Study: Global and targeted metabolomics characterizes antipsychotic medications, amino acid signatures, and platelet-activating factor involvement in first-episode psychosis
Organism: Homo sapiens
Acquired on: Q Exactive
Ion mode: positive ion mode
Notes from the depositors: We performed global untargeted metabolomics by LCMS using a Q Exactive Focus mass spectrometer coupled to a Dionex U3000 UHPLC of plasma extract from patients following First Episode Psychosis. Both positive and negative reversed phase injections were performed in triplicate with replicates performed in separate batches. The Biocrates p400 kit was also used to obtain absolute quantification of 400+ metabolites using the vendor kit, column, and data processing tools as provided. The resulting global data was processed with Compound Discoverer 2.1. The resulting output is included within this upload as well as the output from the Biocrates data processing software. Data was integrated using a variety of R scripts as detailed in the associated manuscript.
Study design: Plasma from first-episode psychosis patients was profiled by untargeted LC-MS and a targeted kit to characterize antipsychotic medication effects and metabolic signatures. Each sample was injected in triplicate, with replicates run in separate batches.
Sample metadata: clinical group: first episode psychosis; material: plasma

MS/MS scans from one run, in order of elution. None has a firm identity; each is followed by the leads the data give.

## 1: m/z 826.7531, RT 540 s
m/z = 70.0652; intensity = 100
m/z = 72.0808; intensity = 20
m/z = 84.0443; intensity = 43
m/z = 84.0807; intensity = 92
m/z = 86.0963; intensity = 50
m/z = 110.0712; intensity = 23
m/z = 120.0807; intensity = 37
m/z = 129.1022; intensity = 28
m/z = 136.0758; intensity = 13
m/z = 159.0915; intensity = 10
Fragments with one fitting formula: 159.0915 C10H11N2+, 136.0758 C8H10NO+, 129.1022 C6H13N2O+, 120.0807 C8H10N+, 110.0712 C5H8N3+, 86.0963 C5H12N+, 84.0807 C5H10N+, 84.0443 C4H6NO+, 72.0808 C4H10N+, 70.0652 C4H8N+. Commonly read as 120.0807 (phenylalanine immonium), 110.0712 (histidine immonium), 86.0963 (leucine or isoleucine immonium), though other structures fit.

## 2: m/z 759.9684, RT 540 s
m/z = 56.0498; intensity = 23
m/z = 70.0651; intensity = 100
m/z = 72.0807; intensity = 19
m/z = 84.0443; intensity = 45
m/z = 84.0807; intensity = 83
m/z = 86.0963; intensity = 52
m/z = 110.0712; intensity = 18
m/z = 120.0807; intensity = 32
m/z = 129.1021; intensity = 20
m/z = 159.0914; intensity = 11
Fragments with one fitting formula: 159.0914 C10H11N2+, 129.1021 C6H13N2O+, 120.0807 C8H10N+, 110.0712 C5H8N3+, 86.0963 C5H12N+, 84.0807 C5H10N+, 84.0443 C4H6NO+, 72.0807 C4H10N+, 70.0651 C4H8N+, 56.0498 C3H6N+. Commonly read as 120.0807 (phenylalanine immonium), 110.0712 (histidine immonium), 84.0807 (lysine or pipecolate immonium), though other structures fit.

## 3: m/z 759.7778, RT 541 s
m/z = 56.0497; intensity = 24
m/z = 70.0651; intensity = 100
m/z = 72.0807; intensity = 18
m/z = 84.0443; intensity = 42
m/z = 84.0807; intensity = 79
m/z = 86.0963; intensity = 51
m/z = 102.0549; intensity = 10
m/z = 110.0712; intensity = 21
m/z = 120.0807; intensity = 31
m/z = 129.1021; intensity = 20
Fragments with one fitting formula: 129.1021 C6H13N2O+, 120.0807 C8H10N+, 110.0712 C5H8N3+, 102.0549 C4H8NO2+, 86.0963 C5H12N+, 84.0807 C5H10N+, 84.0443 C4H6NO+, 72.0807 C4H10N+, 70.0651 C4H8N+, 56.0497 C3H6N+. Commonly read as 120.0807 (phenylalanine immonium), 110.0712 (histidine immonium), 84.0807 (lysine or pipecolate immonium), though other structures fit.

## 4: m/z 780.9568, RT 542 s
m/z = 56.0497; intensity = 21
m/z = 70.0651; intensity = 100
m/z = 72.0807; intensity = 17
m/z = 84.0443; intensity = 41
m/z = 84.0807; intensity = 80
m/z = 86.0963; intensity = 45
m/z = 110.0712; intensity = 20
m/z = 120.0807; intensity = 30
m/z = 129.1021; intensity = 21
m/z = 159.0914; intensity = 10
Fragments with one fitting formula: 159.0914 C10H11N2+, 129.1021 C6H13N2O+, 120.0807 C8H10N+, 110.0712 C5H8N3+, 86.0963 C5H12N+, 84.0807 C5H10N+, 84.0443 C4H6NO+, 72.0807 C4H10N+, 70.0651 C4H8N+, 56.0497 C3H6N+. Commonly read as 120.0807 (phenylalanine immonium), 110.0712 (histidine immonium), 86.0963 (leucine or isoleucine immonium), though other structures fit.

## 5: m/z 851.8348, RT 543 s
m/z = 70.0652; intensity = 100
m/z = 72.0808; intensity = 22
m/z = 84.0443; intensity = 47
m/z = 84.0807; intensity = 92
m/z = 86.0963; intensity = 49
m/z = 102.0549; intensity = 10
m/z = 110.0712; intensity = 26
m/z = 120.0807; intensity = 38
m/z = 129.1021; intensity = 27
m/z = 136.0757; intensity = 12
Fragments with one fitting formula: 136.0757 C8H10NO+, 129.1021 C6H13N2O+, 120.0807 C8H10N+, 110.0712 C5H8N3+, 102.0549 C4H8NO2+, 86.0963 C5H12N+, 84.0807 C5H10N+, 84.0443 C4H6NO+, 72.0808 C4H10N+, 70.0652 C4H8N+. Commonly read as 120.0807 (phenylalanine immonium), 110.0712 (histidine immonium), 86.0963 (leucine or isoleucine immonium), though other structures fit.

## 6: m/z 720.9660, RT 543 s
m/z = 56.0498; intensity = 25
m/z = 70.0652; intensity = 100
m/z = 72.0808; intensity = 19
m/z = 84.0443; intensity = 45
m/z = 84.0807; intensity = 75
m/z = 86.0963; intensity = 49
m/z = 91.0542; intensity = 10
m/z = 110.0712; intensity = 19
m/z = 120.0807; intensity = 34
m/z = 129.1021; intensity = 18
Fragments with one fitting formula: 129.1021 C6H13N2O+, 120.0807 C8H10N+, 110.0712 C5H8N3+, 91.0542 C7H7+, 86.0963 C5H12N+, 84.0807 C5H10N+, 84.0443 C4H6NO+, 72.0808 C4H10N+, 70.0652 C4H8N+, 56.0498 C3H6N+. Commonly read as 120.0807 (phenylalanine immonium), 110.0712 (histidine immonium), 86.0963 (leucine or isoleucine immonium), though other structures fit.

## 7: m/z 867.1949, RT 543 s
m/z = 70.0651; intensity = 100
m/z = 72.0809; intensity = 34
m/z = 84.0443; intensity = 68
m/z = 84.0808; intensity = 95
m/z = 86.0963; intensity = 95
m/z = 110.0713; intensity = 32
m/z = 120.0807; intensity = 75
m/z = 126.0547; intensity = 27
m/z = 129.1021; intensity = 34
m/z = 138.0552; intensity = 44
Fragments with one fitting formula: 138.0552 C7H8NO2+, 129.1021 C6H13N2O+, 120.0807 C8H10N+, 110.0713 C5H8N3+, 86.0963 C5H12N+, 84.0808 C5H10N+, 84.0443 C4H6NO+, 72.0809 C4H10N+, 70.0651 C4H8N+. Commonly read as 120.0807 (phenylalanine immonium), 110.0713 (histidine immonium), 86.0963 (leucine or isoleucine immonium), though other structures fit.

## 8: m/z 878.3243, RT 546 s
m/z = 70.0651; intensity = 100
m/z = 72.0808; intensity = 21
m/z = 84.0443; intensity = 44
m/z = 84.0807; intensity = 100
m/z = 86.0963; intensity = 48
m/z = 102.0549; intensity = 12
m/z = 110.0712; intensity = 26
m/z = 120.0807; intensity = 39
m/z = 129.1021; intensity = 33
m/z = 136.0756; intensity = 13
Fragments with one fitting formula: 136.0756 C8H10NO+, 129.1021 C6H13N2O+, 120.0807 C8H10N+, 110.0712 C5H8N3+, 102.0549 C4H8NO2+, 86.0963 C5H12N+, 84.0807 C5H10N+, 84.0443 C4H6NO+, 72.0808 C4H10N+, 70.0651 C4H8N+. Commonly read as 120.0807 (phenylalanine immonium), 110.0712 (histidine immonium), 86.0963 (leucine or isoleucine immonium), though other structures fit.

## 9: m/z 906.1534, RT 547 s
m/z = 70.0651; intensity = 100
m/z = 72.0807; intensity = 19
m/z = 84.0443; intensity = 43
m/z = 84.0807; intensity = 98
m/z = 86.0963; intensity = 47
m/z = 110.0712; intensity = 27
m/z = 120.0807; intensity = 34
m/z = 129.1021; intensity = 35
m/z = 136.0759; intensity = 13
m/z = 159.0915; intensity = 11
Fragments with one fitting formula: 159.0915 C10H11N2+, 136.0759 C8H10NO+, 129.1021 C6H13N2O+, 120.0807 C8H10N+, 110.0712 C5H8N3+, 86.0963 C5H12N+, 84.0807 C5H10N+, 84.0443 C4H6NO+, 72.0807 C4H10N+, 70.0651 C4H8N+. Commonly read as 120.0807 (phenylalanine immonium), 110.0712 (histidine immonium), 86.0963 (leucine or isoleucine immonium), though other structures fit.

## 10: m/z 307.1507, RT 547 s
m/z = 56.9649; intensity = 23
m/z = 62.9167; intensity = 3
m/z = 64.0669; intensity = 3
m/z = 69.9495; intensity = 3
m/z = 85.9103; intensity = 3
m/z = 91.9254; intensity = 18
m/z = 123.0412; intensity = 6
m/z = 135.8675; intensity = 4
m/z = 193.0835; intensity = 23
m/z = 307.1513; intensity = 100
Best ion formula, uncertain: C15H24NaO5+. Another ion of the same compound would help confirm this.

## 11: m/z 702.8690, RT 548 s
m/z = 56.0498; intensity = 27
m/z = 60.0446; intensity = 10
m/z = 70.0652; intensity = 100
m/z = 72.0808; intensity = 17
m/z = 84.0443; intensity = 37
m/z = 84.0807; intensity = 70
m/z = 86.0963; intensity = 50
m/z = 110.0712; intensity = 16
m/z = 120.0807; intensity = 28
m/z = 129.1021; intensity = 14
Fragments with one fitting formula: 129.1021 C6H13N2O+, 120.0807 C8H10N+, 110.0712 C5H8N3+, 86.0963 C5H12N+, 84.0807 C5H10N+, 84.0443 C4H6NO+, 72.0808 C4H10N+, 70.0652 C4H8N+, 60.0446 C2H6NO+, 56.0498 C3H6N+. Commonly read as 120.0807 (phenylalanine immonium), 110.0712 (histidine immonium), 84.0807 (lysine or pipecolate immonium), though other structures fit.

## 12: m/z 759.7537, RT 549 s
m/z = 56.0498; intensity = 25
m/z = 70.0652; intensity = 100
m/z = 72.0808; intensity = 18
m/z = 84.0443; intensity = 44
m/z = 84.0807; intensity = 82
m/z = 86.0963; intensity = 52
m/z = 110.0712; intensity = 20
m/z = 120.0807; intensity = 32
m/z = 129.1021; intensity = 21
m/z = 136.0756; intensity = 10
Fragments with one fitting formula: 136.0756 C8H10NO+, 129.1021 C6H13N2O+, 120.0807 C8H10N+, 110.0712 C5H8N3+, 86.0963 C5H12N+, 84.0807 C5H10N+, 84.0443 C4H6NO+, 72.0808 C4H10N+, 70.0652 C4H8N+, 56.0498 C3H6N+. Commonly read as 120.0807 (phenylalanine immonium), 110.0712 (histidine immonium), 84.0807 (lysine or pipecolate immonium), though other structures fit.

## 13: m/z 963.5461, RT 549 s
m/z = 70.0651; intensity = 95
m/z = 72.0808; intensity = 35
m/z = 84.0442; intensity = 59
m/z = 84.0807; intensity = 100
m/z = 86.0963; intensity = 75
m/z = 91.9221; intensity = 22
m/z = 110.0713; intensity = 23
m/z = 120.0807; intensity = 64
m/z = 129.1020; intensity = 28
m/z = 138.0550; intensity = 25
Fragments with one fitting formula: 138.0550 C7H8NO2+, 120.0807 C8H10N+, 110.0713 C5H8N3+, 86.0963 C5H12N+, 84.0807 C5H10N+, 84.0442 C4H6NO+, 72.0808 C4H10N+, 70.0651 C4H8N+. Commonly read as 120.0807 (phenylalanine immonium), 110.0713 (histidine immonium), 86.0963 (leucine or isoleucine immonium), though other structures fit.

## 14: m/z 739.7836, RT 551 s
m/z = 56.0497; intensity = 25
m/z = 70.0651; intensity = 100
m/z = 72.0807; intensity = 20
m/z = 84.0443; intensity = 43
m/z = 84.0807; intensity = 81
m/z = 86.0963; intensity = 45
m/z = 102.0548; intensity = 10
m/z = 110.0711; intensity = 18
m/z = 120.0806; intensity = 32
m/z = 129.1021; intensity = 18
Fragments with one fitting formula: 129.1021 C6H13N2O+, 120.0806 C8H10N+, 110.0711 C5H8N3+, 102.0548 C4H8NO2+, 86.0963 C5H12N+, 84.0807 C5H10N+, 84.0443 C4H6NO+, 72.0807 C4H10N+, 70.0651 C4H8N+, 56.0497 C3H6N+. Commonly read as 120.0806 (phenylalanine immonium), 110.0711 (histidine immonium), 86.0963 (leucine or isoleucine immonium), though other structures fit.

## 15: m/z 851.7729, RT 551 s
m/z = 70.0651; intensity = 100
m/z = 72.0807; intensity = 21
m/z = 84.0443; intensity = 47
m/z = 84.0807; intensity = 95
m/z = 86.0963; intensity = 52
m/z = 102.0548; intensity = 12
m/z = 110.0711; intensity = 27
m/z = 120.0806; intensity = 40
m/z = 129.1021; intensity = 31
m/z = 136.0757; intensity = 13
Fragments with one fitting formula: 136.0757 C8H10NO+, 129.1021 C6H13N2O+, 120.0806 C8H10N+, 110.0711 C5H8N3+, 102.0548 C4H8NO2+, 86.0963 C5H12N+, 84.0807 C5H10N+, 84.0443 C4H6NO+, 72.0807 C4H10N+, 70.0651 C4H8N+. Commonly read as 120.0806 (phenylalanine immonium), 110.0711 (histidine immonium), 86.0963 (leucine or isoleucine immonium), though other structures fit.
